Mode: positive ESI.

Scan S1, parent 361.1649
361.165 100 C20H25O6+ (precursor)
343.192 9
343.154 34 C20H23O5+ (H2O lost)
343.117 10
325.144 15 C20H21O4+ (2 H2O lost)
315.160 33 C19H23O4+ (CH2O2 lost)
297.149 25 C19H21O3+ (CH2O2 + H2O lost)
283.132 11 C18H19O3+ (C2H6O3 lost)
279.138 10 C19H19O2+ (CH6O4 lost)
269.155 17 C18H21O2+ (C2H4O4 lost)
255.138 10 C17H19O2+
251.144 10 C18H19O+
241.124 10
215.107 10 C14H15O2+
214.181 14
209.133 10 C16H17+
199.112 10 C14H15O+
170.154 31
Result: Ion C20H25O6+, likely [M+H]+ of C20H24O6; structure open. It comes off at 411 s.

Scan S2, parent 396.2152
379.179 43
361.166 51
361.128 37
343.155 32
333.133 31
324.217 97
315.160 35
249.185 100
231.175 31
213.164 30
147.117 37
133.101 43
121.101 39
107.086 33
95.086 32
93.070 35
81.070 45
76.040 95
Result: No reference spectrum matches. Formula: undetermined. Fragments with one fitting formula: 147.117 C11H15+, 133.101 C10H13+, 121.101 C9H13+, 107.086 C8H11+, 95.086 C7H11+, 93.070 C7H9+, 81.070 C6H9+, 76.040 C2H6NO2+. It comes off at 391 s.

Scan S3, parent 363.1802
363.180 100 C20H27O6+ (precursor)
345.170 53 C20H25O5+ (H2O lost)
345.134 48
327.160 47 C20H23O4+ (2 H2O lost)
317.176 34 C19H25O4+ (CH2O2 lost)
317.139 37 C18H21O5+ (C2H6O lost)
299.164 49 C19H23O3+ (CH2O2 + H2O lost)
299.128 36 C18H19O4+ (C2H8O2 lost)
281.154 26 C19H21O2+ (CH6O4 lost)
271.168 36
271.135 27
243.138 26 C16H19O2+
239.143 26 C17H19O+
229.122 26 C15H17O2+
225.127 25 C16H17O+
171.117 25 C13H15+
145.102 24 C11H13+
95.086 26 C7H11+
Result: Ion C20H27O6+, likely [M+H]+ of C20H26O6; structure open. It comes off at 407 s.

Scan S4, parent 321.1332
321.132 100 C17H21O6+ (precursor)
303.160 14
303.124 15 C17H19O5+ (H2O lost)
285.149 7
285.113 7 C17H17O4+ (2 H2O lost)
275.164 10
275.128 12 C16H19O4+ (CH2O2 lost)
257.154 14
257.118 9 C16H17O3+ (CH2O2 + H2O lost)
243.139 7 C16H19O2+ (CH2O4 lost)
229.123 12 C15H17O2+ (C2H4O4 lost)
218.131 20 C14H18O2+•
215.107 11 C14H15O2+
187.112 8 C13H15O+
173.096 6 C12H13O+
159.117 6 C12H15+
157.101 7 C12H13+
145.101 7 C11H13+
Result: Ion C17H21O6+, likely [M+H]+ of C17H20O6; structure open. It comes off at 370 s.

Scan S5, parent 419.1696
419.170 100 C22H27O8+ (precursor)
401.199 10
401.155 24
383.145 14
373.165 12 C21H25O6+ (CH2O2 lost)
355.193 11
355.155 19 C21H23O5+ (CH2O2 + H2O lost)
327.159 9 C20H23O4+ (C2H4O4 lost)
309.149 10 C20H21O3+
295.134 9 C19H19O3+
281.154 9 C19H21O2+
225.128 9 C16H17O+
157.102 9 C12H13+
147.081 9 C10H11O+
119.086 10 C9H11+
107.086 9 C8H11+
95.086 9 C7H11+
81.070 10 C6H9+
Result: Composition C22H27O8+; not identified further. It comes off at 419 s.

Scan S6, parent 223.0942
223.095 100 C10H16NaO4+ (precursor)
205.123 16
177.128 13
177.091 6
165.091 5 C10H13O2+ (H3NaO2 lost)
163.112 11
163.075 5 C10H11O2+ (H5NaO2 lost)
159.117 11
149.096 8 C10H13O+ (H3NaO3 lost)
145.101 5
139.075 11 C8H11O2+ (C2H5NaO2 lost)
135.081 7 C9H11O+ (CH5NaO3 lost)
123.080 5 C8H11O+
121.101 6 C9H13+
111.044 9 C6H7O2+
109.065 5 C7H9O+
107.086 7 C8H11+
93.070 6 C7H9+
Result: Best ion formula, uncertain: C10H16NaO4+. It comes off at 413 s.

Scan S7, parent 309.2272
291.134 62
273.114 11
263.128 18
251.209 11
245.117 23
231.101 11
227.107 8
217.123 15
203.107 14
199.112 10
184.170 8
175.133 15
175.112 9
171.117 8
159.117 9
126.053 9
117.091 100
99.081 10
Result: Ion C15H33O6+, likely [M+H]+ of C15H32O6; structure open. It comes off at 381 s.

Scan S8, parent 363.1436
363.142 100 C19H23O7+ (precursor)
345.170 47
345.133 25 C19H21O6+ (H2O lost)
327.159 24
317.175 26
317.139 22 C18H21O5+ (CH2O2 lost)
303.160 19
299.165 39
299.129 21 C18H19O4+ (CH2O2 + H2O lost)
285.149 18 C18H21O3+ (CH2O4 lost)
281.153 16
271.167 19
271.135 22
257.153 18 C17H21O2+
243.138 16 C16H19O2+
229.122 16 C15H17O2+
171.117 15 C13H15+
145.101 15 C11H13+
Result: Ion C19H23O7+, likely [M+H]+ of C19H22O7; structure open. It comes off at 419 s.

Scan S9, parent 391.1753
391.176 29 C21H27O7+ (precursor)
373.166 10
373.123 6
355.155 7 C21H23O5+ (2 H2O lost)
345.171 7
345.133 4 C19H21O6+ (C2H6O lost)
327.160 8 C20H23O4+ (CH2O2 + H2O lost)
327.123 5 C19H19O5+ (C2H8O2 lost)
313.144 4 C19H21O4+ (C2H6O3 lost)
309.149 6 C20H21O3+ (CH6O4 lost)
299.165 5 C19H23O3+ (C2H4O4 lost)
299.129 4 C18H19O4+ (C3H8O3 lost)
285.148 4 C18H21O3+
281.150 4
281.123 4
267.139 4
167.034 9 C8H7O4+
149.024 100 C8H5O3+
Result: Ion C21H27O7+, likely [M+H]+ of C21H26O7; structure open. It comes off at 387 s.
Possible structures for C21H26O7 [M+H]+ (probability): Salvinorin B, COC(=O)C1CC(O)C(=O)C2C1(C)CCC1C(=O)OC(c3ccoc3)CC12C 0.24; C=C1CC23CC1(O)CCC2C12C=COC(O1)C(C)(C(=O)OC)C2C3C(=O)OC 0.10; CCOC(=O)C1CC(O)CC2C1C1CC3(OC(c4ccoc4)CC23C)C(=O)O1 0.06; not listed 0.60

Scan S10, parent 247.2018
229.097 10
211.133 5
203.128 11
202.144 26 C10H20NO3+ (C2H7N lost)
201.127 5
179.107 13
170.118 100 C9H16NO2+ (C3H11NO lost)
161.096 9
153.091 10
135.081 10 C9H11O+
133.101 15 C10H13+
131.070 11 C6H11O3+
125.096 13 C8H13O+
115.076 4 C6H11O2+
113.060 6 C6H9O2+
107.086 10 C8H11+
97.101 7 C7H13+
91.054 5 C7H7+
Result: Best ion formula, uncertain: C12H27N2O3+. It comes off at 392 s.

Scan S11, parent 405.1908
405.193 100 C22H29O7+ (precursor)
387.190 59
387.138 85
369.174 43
359.189 34
359.149 60 C20H23O6+ (C2H6O lost)
341.169 61
341.140 71
327.160 31 C20H23O4+ (C2H6O3 lost)
323.165 33 C21H23O3+ (CH6O4 lost)
313.144 52 C19H21O4+ (C3H8O3 lost)
295.170 39 C20H23O2+
295.133 41 C19H19O3+
267.138 45 C18H19O2+
253.122 32 C17H17O2+
241.123 34 C16H17O2+
159.080 30 C11H11O+
157.101 31 C12H13+
Result: Best ion formula, uncertain: C22H29O7+. It comes off at 389 s.

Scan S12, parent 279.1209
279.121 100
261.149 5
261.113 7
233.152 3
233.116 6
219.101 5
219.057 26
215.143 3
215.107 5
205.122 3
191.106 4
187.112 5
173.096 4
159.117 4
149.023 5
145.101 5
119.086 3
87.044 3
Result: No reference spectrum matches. Formula: undetermined. Losses from the precursor: CH2O2 to 233.116, C2H4O2 to 219.101. Fragments with one fitting formula: 159.117 C12H15+, 145.101 C11H13+, 119.086 C9H11+, 87.044 C4H7O2+. It comes off at 392 s.

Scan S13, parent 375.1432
359.186 57
359.149 87
341.138 53
331.154 61 C19H23O5+ (CO2 lost)
313.181 49
313.144 82 C19H21O4+ (CH2O3 lost)
295.133 40 C19H19O3+ (CH4O4 lost)
291.195 35
285.149 53 C18H21O3+ (C2H2O4 lost)
271.133 44 C17H19O3+
267.138 39 C18H19O2+
253.124 40 C17H17O2+
173.096 34 C12H13O+
167.143 53
129.055 52 C6H9O3+
107.086 38 C8H11+
90.055 100
83.049 34 C5H7O+
Result: Best ion formula, uncertain: C20H23O7+. Another ion of the same compound would help confirm this. It comes off at 419 s.

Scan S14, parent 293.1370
293.136 100 C14H22NaO5+ (precursor)
275.164 5
275.128 10
247.133 9
233.117 6 C14H17O3+ (H5NaO2 lost)
229.122 8
219.138 4 C14H19O2+ (H3NaO3 lost)
215.107 4 C14H15O2+ (H7NaO3 lost)
205.123 5 C13H17O2+ (CH5NaO3 lost)
201.127 5 C14H17O+ (H5NaO4 lost)
187.112 7 C13H15O+
173.133 4 C13H17+
173.096 4 C12H13O+
159.117 6 C12H15+
145.101 5 C11H13+
133.101 4 C10H13+
109.065 4 C7H9O+
101.060 31 C5H9O2+
Result: Best ion formula, uncertain: C14H22NaO5+. Another ion of the same compound would help confirm this. It comes off at 422 s.

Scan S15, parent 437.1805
437.180 100 C22H29O9+ (precursor)
419.170 29 C22H27O8+ (H2O lost)
401.157 23
391.176 19 C21H27O7+ (CH2O2 lost)
373.164 27 C21H25O6+ (CH2O2 + H2O lost)
355.191 18
355.152 21
327.159 18 C20H23O4+
313.143 21 C19H21O4+
299.128 16 C18H19O4+
285.149 17 C18H21O3+
281.155 17 C19H21O2+
267.139 19 C18H19O2+
215.107 18 C14H15O2+
187.112 18 C13H15O+
173.096 16 C12H13O+
119.086 18 C9H11+
107.086 16 C8H11+
Result: Ion C22H29O9+, likely [M+H]+ of C22H28O9; structure open. It comes off at 412 s.

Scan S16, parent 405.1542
405.153 100 C21H25O8+ (precursor)
387.187 18
387.138 19
369.173 14
359.190 10
359.146 14
345.133 8 C19H21O6+ (C2H4O2 lost)
341.173 14
341.142 14
323.165 10
313.144 14 C19H21O4+ (C2H4O4 lost)
295.170 8
295.134 12 C19H19O3+
267.138 11 C18H19O2+
171.117 8 C13H15+
157.102 8 C12H13+
133.101 8 C10H13+
119.086 7 C9H11+
Result: Best ion formula, uncertain: C21H25O8+. Another ion of the same compound would help confirm this. It comes off at 387 s.

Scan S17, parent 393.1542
393.152 100 C20H25O8+ (precursor)
375.186 29
375.140 34
357.171 20
347.149 22 C19H23O6+ (CH2O2 lost)
329.176 31
329.138 33 C19H21O5+ (CH2O2 + H2O lost)
311.165 23
311.128 19 C19H19O4+ (CH6O4 lost)
301.144 22 C18H21O4+ (C2H4O4 lost)
283.133 20 C18H19O3+
269.118 15 C17H17O3+
255.138 18 C17H19O2+
199.112 15 C14H15O+
173.096 15 C12H13O+
171.117 18 C13H15+
145.101 18 C11H13+
109.065 20 C7H9O+
Result: Ion C20H25O8+, likely [M+H]+ of C20H24O8; structure open. It comes off at 414 s.

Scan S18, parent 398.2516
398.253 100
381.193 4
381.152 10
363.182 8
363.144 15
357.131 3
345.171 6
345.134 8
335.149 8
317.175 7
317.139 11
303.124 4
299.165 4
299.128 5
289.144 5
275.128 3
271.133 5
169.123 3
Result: Composition C19H37NNaO6+; not identified further. Another ion of the same compound would help confirm this. It comes off at 410 s.

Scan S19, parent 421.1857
421.187 100 C22H29O8+ (precursor)
403.184 34
403.130 31
385.166 26
375.181 20 C21H27O6+ (CH2O2 lost)
375.143 19 C20H23O7+ (C2H6O lost)
367.153 17 C22H23O5+ (3 H2O lost)
357.171 41 C21H25O5+ (CH2O2 + H2O lost)
357.133 29 C20H21O6+ (C2H8O2 lost)
339.160 30 C21H23O4+ (CH6O4 lost)
329.176 21 C20H25O4+ (C2H4O4 lost)
329.139 18 C19H21O5+ (C3H8O3 lost)
311.165 19 C20H23O3+
311.128 19 C19H19O4+
297.149 21 C19H21O3+
279.138 17 C19H19O2+
241.123 17 C16H17O2+
227.108 18 C15H15O2+
Result: Ion C22H29O8+, likely [M+H]+ of C22H28O8; structure open. It comes off at 384 s.

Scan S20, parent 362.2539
326.233 41 C18H32NO4+ (2 H2O lost)
308.223 28 C18H30NO3+ (3 H2O lost)
280.227 22 C17H30NO2+ (CH6O4 lost)
251.201 100 C16H27O2+
233.190 37 C16H25O+
215.180 29 C16H23+
171.158 66
170.154 59 C10H20NO+
147.117 21 C11H15+
135.117 25 C10H15+
123.117 21 C9H15+
121.101 32 C9H13+
109.101 52 C8H13+
107.086 30 C8H11+
95.086 47 C7H11+
93.070 20 C7H9+
81.070 47 C6H9+
76.040 95 C2H6NO2+
Result: Ion C18H36NO6+, likely [M+H]+ of C18H35NO6; structure open. It comes off at 406 s.
Possible structures for C18H35NO6 [M+H]+ (probability): O=C(O)CNC(=O)CCCCCCCC(O)C(O)CCCCCCO (in silico) 0.16; not listed 0.84

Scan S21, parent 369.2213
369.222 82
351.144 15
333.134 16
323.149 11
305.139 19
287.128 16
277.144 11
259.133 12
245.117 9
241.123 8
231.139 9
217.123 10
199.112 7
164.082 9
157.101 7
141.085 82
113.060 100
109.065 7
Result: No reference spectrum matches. Formula: undetermined. Fragments with one fitting formula: 157.101 C12H13+, 113.060 C6H9O2+, 109.065 C7H9O+. It comes off at 381 s.

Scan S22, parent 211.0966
149.060 100 C9H9O2+ (C2H6O2 lost)
133.101 5 C10H13+ (CH2O4 lost)
105.034 66 C7H5O+
95.049 10 C6H7O+
Result: [M+H]+ of C11H14O4; a weak lead is 2-(2-Hydroxyethoxy)ethyl benzoate, O=C(OCCOCCO)c1ccccc1 or something close to it. Likely class: Benzene and substituted derivatives. It comes off at 405 s.
Possible structures for C11H14O4 [M+H]+ (probability): 2-(2-Hydroxyethoxy)ethyl benzoate, O=C(OCCOCCO)c1ccccc1 0.33; not listed 0.67

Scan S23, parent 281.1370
281.136 100 C13H22NaO5+ (precursor)
263.128 13
245.118 6
235.133 11
221.117 7 C13H17O3+ (H5NaO2 lost)
217.123 11
203.107 9 C13H15O2+ (H7NaO3 lost)
189.128 6 C13H17O+ (H5NaO4 lost)
179.107 4 C11H15O2+
177.091 4 C11H13O2+
175.112 8 C12H15O+
171.117 4
161.096 5 C11H13O+
147.117 4 C11H15+
147.080 4 C10H11O+
133.101 6 C10H13+
107.086 5 C8H11+
93.070 4 C7H9+
Result: Best ion formula, uncertain: C13H22NaO5+. Another ion of the same compound would help confirm this. It comes off at 411 s.

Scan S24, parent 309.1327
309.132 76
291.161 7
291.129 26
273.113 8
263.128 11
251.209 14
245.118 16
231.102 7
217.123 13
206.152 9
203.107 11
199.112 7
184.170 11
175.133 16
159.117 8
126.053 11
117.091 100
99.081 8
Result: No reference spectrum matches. Tentative formulas, best first: C16H21O6+ (score 0.45, explains 70%). Losses from the precursor: CH2O2 to 263.128, CH2O2 + H2O to 245.118. Fragments with one fitting formula: 159.117 C12H15+, 117.091 C6H13O2+, 99.081 C6H11O+. It comes off at 380 s.

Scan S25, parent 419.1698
419.169 100 C22H27O8+ (precursor)
401.158 26
383.148 10
373.166 12
355.154 21 C21H23O5+ (CH2O2 + H2O lost)
337.143 15 C21H21O4+ (CH6O4 lost)
327.160 10 C20H23O4+ (C2H4O4 lost)
309.149 15 C20H21O3+
281.154 13 C19H21O2+
267.139 11 C18H19O2+
253.123 10 C17H17O2+
227.107 10 C15H15O2+
159.117 11 C12H15+
119.086 14 C9H11+
109.065 10 C7H9O+
107.086 14 C8H11+
95.086 10 C7H11+
81.070 9 C6H9+
Result: Composition C22H27O8+; not identified further. It comes off at 393 s.

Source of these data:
Source given for the study: environmental samples
MS platform: Q Exactive
Preparation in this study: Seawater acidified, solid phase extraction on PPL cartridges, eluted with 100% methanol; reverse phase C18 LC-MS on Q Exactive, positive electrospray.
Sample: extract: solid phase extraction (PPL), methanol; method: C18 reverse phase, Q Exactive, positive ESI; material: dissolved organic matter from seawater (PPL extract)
Project: Lab ETNP 2017 and 2018
Accession: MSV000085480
